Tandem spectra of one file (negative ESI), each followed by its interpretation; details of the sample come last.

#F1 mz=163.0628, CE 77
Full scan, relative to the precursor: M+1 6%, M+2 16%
strong (>30%): 51.6177 60.7530 82.0416 [C3H4N3- (loss of C4H3NO)] 118.9925 121.0523 [C5H5N4- (loss of C2H2O)]
medium (5-30%): 81.8463
-> Ion formula probably C7H7N4O-. Estimated probability 0.60. RT = 0.3 min

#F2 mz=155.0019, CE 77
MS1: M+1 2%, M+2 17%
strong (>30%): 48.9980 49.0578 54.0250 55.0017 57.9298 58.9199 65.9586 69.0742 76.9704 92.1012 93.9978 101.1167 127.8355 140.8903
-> Ion formula probably C3H7O5S-. A better scan would help confirm this. Some main peaks are unassigned, so the spectrum may be mixed. RT = 0.3 min

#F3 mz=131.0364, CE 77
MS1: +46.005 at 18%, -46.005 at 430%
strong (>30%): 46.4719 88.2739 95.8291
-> Ion formula C6H3N4-; adduct and structure open. A better scan would help confirm this. Some main peaks are unassigned, so the spectrum may be mixed. RT = 0.3 min

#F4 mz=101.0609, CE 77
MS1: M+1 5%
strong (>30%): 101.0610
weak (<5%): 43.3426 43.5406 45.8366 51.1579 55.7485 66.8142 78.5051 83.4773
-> Ion formula C5H9O2-; adduct and structure open. A better scan would help confirm this. RT = 0.3 min

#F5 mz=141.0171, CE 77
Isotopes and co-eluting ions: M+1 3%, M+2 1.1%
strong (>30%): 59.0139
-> Probably not a sample metabolite as such: salt cluster ion, C4H6O4Na-. A better scan would help confirm this. Estimated probability 0.95. RT = 0.3 min

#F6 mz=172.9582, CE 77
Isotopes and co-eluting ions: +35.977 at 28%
strong (>30%): 154.9478 [C2H3O4S2- (loss of H2O)]
medium (5-30%): 65.0148 76.9702 [CHO2S- (loss of CH4O3S)] 90.0304 132.0573 146.0736
-> Ion formula C2H5O5S2-; adduct and structure open. A better scan would help confirm this. Estimated probability 0.91. RT = 0.3 min

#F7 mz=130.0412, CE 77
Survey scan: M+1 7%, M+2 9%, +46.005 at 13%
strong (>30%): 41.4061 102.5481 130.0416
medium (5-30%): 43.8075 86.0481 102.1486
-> Ion formula C7H4N3-; adduct and structure open. A better scan would help confirm this. RT = 0.3 min

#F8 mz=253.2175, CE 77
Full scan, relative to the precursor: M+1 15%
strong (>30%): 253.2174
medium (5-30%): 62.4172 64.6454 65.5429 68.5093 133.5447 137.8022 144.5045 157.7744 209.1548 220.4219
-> Ion formula C16H29O2-; adduct and structure open. A better scan would help confirm this. RT = 0.3 min

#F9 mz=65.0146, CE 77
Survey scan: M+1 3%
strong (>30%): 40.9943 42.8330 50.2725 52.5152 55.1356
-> Ion formula C3HN2-; adduct and structure open. Another ion of the same compound would help confirm this. Some main peaks are unassigned, so the spectrum may be mixed. RT = 0.3 min

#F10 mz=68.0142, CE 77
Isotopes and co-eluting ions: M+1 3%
strong (>30%): 50.0037 [C3N- (loss of H2O)] 68.0142 [C3H2NO- (precursor)]
medium (5-30%): 40.7801 54.8386
-> Ion C3H2NO-, likely [M-H]- of C3H3NO; structure open. A better scan would help confirm this. Estimated probability 0.84. RT = 0.3 min

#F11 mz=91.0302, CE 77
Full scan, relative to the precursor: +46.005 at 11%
strong (>30%): 50.0037 [C3N- (loss of C2H3N)] 91.0304 [C5H3N2- (precursor)]
medium (5-30%): 64.0195 [C4H2N- (loss of HCN)]
-> Ion C5H3N2-, likely [M-H]- of C5H4N2; structure open. Estimated probability 0.98. RT = 0.3 min.
Ranked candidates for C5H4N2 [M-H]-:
- Pyrrole-2-carbonitrile, N#Cc1ccc[nH]1: 0.11
- 1H-pyrrole-3-carbonitrile, N#Cc1cc[nH]c1: 0.07
- pent-2-enedinitrile, N#CC=CCC#N: 0.03
- something else: 0.79

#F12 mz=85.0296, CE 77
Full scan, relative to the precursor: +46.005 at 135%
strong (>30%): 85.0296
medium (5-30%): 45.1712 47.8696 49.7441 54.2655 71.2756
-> Ion formula probably C4H5O2-. A better scan would help confirm this. Some main peaks are unassigned, so the spectrum may be mixed. RT = 0.3 min

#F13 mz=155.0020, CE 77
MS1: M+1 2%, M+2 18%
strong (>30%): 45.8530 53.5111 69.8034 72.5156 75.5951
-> Ion formula probably C3H7O5S-. A better scan would help confirm this. RT = 0.3 min

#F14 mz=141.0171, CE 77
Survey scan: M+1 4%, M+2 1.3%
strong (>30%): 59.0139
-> Probably not a sample metabolite as such: salt cluster ion, C4H6O4Na-. A better scan would help confirm this. Estimated probability 0.95. RT = 0.3 min

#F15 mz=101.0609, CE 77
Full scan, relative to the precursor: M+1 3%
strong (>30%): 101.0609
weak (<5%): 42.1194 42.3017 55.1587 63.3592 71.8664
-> Ion formula C5H9O2-; adduct and structure open. A better scan would help confirm this. RT = 0.3 min

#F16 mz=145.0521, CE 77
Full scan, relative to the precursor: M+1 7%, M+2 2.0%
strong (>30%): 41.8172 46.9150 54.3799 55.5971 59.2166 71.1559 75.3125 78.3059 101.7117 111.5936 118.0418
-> Ion C7H5N4-, likely [M-H]- of C7H6N4; structure open. Some main peaks are unassigned, so the spectrum may be mixed. RT = 0.3 min

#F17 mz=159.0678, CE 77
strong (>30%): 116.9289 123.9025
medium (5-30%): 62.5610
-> Ion formula probably C8H7N4-. A better scan would help confirm this. Some main peaks are unassigned, so the spectrum may be mixed. The spectrum may be mixed. RT = 0.3 min

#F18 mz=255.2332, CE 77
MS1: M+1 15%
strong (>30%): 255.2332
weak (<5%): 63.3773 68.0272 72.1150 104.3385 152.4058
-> Ion formula C16H31O2-; adduct and structure open. A better scan would help confirm this. RT = 0.3 min

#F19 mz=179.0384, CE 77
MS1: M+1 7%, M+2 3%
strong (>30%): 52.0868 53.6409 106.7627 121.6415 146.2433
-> Ion formula probably C6H11O4S-. A better scan would help confirm this. Some main peaks are unassigned, so the spectrum may be mixed. RT = 0.3 min

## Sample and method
Source: Escherichia coli
Acquired on: Thermo Orbitrap Exploris 240
Treatment: untreated growth control
Strain: clinical isolate
Material: bacterial cell pellet
Time: 2 h
Run details: sample source: E coli bacteria medium supernatant; timepoint: 2h
Data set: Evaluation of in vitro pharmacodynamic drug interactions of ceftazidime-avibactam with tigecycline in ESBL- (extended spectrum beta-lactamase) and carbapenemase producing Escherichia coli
